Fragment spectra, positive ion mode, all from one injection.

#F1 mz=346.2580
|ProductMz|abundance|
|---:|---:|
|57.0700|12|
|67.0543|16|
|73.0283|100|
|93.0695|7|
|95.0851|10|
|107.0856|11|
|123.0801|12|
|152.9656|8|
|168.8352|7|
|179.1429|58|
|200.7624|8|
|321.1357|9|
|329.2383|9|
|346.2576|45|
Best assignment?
The ion is C18H36NO5+. A better scan would help confirm this. Observed at 6.2 min.
Annotated peaks: 346.2576: precursor; 179.1429: C12H19O+; 123.0801: C8H11O+; 107.0856: C8H11+; 95.0851: C7H11+; 93.0695: C7H9+; 73.0283: C3H5O2+; 67.0543: C5H7+; 57.0700: C4H9+

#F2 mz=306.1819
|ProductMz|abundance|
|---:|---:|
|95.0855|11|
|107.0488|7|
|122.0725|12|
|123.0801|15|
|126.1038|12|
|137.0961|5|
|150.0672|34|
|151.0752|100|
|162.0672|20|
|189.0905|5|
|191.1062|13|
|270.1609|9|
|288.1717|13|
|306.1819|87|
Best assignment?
Losses from the precursor: H2O to 288.1717. Low-mass fragments fit 151.0752 C9H11O2+, 137.0961 C9H13O+, 123.0801 C8H11O+, 107.0488 C7H7O+, 95.0855 C7H11+. Candidate ion formulas, none certain: C14H29NO4P+ (score 0.11, explains 95%). Observed at 6.2 min.

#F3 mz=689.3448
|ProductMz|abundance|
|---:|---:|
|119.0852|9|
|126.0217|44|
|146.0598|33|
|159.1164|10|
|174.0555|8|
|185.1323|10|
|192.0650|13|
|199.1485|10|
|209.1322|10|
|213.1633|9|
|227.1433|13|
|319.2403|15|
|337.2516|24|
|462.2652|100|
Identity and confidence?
Low-mass fragments fit 159.1164 C12H15+, 119.0852 C9H11+. Observed at 6.2 min.

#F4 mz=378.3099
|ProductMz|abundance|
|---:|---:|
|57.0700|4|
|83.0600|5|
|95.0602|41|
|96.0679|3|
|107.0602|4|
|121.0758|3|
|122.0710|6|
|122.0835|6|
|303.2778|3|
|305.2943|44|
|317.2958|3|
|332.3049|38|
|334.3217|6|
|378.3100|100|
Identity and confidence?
Tentative composition C22H40N3O2+. A better scan would help confirm this. Observed at 6.3 min.
Annotated peaks: 378.3100: precursor; 334.3217: C21H40N3+ (CO2 lost); 332.3049: C21H38N3+ (CH2O2 lost); 317.2958: C21H37N2+ (CH3NO2 lost); 305.2943: C20H37N2+ (C2H3NO2 lost); 303.2778: C20H35N2+ (C2H5NO2 lost); 122.0835: C7H10N2+•; 122.0710: C6H8N3+; 121.0758: C7H9N2+; 107.0602: C6H7N2+; 95.0602: C5H7N2+; 83.0600: C4H7N2+; 57.0700: C4H9+
Chance of each structure for C22H39N3O2 [M+H]+: CCCCCCC=CCCCCCCCCNC(Cc1cnc[nH]1)C(=O)O (in silico) 0.06; CCCCCCCCCCCCCCCC1NC(C(=O)O)Cc2[nH]cnc21 (in silico) 0.05; other 0.89

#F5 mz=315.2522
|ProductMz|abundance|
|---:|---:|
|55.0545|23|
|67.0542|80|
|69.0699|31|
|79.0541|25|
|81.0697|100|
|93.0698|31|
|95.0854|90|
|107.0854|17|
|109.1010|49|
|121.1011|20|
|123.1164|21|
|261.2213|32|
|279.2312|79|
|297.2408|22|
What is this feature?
Tentatively the lipid FA 18:1;O2 (C18H34O4, [M+H]+). Observed at 6.3 min.
Annotated peaks: 297.2408: C18H33O3+ (H2O lost); 279.2312: C18H31O2+ (2 H2O lost); 261.2213: C18H29O+ (3 H2O lost); 123.1164: C9H15+; 121.1011: C9H13+; 109.1010: C8H13+; 107.0854: C8H11+; 95.0854: C7H11+; 93.0698: C7H9+; 81.0697: C6H9+; 79.0541: C6H7+; 69.0699: C5H9+; 67.0542: C5H7+; 55.0545: C4H7+

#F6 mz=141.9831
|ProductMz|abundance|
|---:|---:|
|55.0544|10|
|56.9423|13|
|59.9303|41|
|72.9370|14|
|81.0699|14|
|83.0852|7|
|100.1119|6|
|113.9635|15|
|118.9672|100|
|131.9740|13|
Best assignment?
Reads as inorganic or metal-containing ion. Observed at 6.3 min.

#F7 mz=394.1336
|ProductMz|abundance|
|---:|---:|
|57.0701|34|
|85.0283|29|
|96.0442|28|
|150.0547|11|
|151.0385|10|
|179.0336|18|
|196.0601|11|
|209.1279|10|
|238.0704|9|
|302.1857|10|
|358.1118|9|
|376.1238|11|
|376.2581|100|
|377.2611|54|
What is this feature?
The ion is C15H24NO11+. Observed at 6.4 min.

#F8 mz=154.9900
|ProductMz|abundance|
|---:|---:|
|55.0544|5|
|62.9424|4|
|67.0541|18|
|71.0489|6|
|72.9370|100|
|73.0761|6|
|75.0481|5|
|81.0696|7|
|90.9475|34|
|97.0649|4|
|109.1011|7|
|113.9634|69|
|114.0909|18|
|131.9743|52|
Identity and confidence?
Reads as iron adduct ion (FeC4H7N2O+). Observed at 6.4 min.

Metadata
Sample origin: Mus musculus
Acquired on: Q Exactive
Study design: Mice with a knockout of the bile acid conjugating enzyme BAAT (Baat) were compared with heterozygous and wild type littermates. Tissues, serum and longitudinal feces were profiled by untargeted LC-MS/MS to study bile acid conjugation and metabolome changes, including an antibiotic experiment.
Extract: 70% methanol
Material: feces
Title: BAAT knockout mouse metabolome
